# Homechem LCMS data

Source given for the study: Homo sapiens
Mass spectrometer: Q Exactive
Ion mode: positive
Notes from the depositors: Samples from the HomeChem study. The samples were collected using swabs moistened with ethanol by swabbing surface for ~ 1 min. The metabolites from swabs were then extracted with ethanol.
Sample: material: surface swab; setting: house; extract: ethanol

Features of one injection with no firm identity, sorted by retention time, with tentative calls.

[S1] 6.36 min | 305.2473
	259.1691;100%
	305.2478;56% [precursor]
	95.0854;39% [C7H11+]
	93.0698;33% [C7H9+]
	81.0700;32% [C6H9+]
	109.1011;20% [C8H13+]
	107.0855;19% [C8H11+]
	135.1166;19% [C10H15+]
	121.1010;16%
	133.1010;16%
	139.0755;15% [C8H11O2+]
	119.0856;13% [C9H11+]
	179.1066;13% [C11H15O2+]
	149.1326;13% [C11H17+]
What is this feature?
Ion formula C20H33O2+; adduct and structure open.

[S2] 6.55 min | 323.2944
	305.2476;100%
	95.0854;87% [C7H11+]
	81.0700;75% [C6H9+]
	109.1012;60% [C8H13+]
	277.2160;45%
	107.0854;40% [C8H11+]
	121.1011;39%
	135.1170;36% [C10H15+]
	123.1166;36% [C9H15+]
	93.0698;34% [C7H9+]
	133.1012;33%
	83.0856;31% [C6H11+]
	147.1163;30% [C11H15+]
	287.2365;29%
What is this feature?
Ion formula C21H39O2+; adduct and structure open.

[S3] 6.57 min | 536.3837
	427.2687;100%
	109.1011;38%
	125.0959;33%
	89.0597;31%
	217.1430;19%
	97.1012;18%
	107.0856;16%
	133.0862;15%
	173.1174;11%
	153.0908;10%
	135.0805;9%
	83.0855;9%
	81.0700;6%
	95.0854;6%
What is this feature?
Fragments with one fitting formula: 173.1174 C9H17O3+, 109.1011 C8H13+, 107.0856 C8H11+, 97.1012 C7H13+, 95.0854 C7H11+, 89.0597 C4H9O2+, 83.0855 C6H11+, 81.0700 C6H9+. No formula scored well. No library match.
